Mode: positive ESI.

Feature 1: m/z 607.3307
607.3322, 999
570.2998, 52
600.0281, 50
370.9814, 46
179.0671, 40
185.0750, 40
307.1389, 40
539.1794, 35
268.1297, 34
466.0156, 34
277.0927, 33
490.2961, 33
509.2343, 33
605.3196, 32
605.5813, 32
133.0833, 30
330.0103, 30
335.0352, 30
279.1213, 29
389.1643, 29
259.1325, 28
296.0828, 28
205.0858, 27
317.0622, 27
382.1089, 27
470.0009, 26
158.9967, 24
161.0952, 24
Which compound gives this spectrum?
Composition C27H52NaO13+; not identified further. This ion alone may not settle the call. It comes off at 225 s.

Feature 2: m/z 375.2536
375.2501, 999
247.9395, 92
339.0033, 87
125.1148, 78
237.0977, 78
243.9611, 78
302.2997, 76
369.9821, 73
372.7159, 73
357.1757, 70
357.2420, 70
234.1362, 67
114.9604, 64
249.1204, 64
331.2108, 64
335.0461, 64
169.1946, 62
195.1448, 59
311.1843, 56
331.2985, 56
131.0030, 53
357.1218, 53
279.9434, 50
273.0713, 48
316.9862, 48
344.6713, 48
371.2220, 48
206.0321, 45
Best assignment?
Tentative composition C23H35O4+. It comes off at 378 s.

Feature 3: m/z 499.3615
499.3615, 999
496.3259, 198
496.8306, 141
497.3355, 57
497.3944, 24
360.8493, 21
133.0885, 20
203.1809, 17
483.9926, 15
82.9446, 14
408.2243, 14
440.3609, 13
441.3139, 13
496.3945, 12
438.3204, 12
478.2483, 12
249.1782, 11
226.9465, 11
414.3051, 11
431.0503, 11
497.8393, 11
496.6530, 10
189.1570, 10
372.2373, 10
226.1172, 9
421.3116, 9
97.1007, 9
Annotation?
Tentative composition C26H52NaO7+. This ion alone may not settle the call. It comes off at 444 s.

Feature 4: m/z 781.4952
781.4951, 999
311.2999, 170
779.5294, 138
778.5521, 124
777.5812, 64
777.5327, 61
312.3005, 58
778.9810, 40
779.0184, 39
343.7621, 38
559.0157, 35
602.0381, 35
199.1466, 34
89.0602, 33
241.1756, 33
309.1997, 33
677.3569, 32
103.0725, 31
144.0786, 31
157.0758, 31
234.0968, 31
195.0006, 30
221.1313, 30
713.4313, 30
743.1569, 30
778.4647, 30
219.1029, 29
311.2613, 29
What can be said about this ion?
Neutral losses: C5H8 to 713.4313. Small ions: 157.0758 C10H9N2+, 89.0602 C4H9O2+. It comes off at 454 s.

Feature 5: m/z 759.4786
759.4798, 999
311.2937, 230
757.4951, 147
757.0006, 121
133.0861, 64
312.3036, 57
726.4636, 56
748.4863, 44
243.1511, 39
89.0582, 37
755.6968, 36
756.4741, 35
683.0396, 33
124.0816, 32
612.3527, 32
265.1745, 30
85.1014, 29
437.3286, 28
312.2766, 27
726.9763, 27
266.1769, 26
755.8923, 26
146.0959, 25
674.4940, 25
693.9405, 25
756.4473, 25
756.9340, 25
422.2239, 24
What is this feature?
Small ions: 146.0959 C10H12N+, 133.0861 C6H13O3+, 85.1014 C6H13+. It comes off at 455 s.

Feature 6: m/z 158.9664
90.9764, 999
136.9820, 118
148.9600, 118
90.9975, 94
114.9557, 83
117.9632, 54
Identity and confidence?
Candidate ion formulas, none certain: C5H4O2PS+ (score 0.08, explains 49%). It comes off at 613 s.
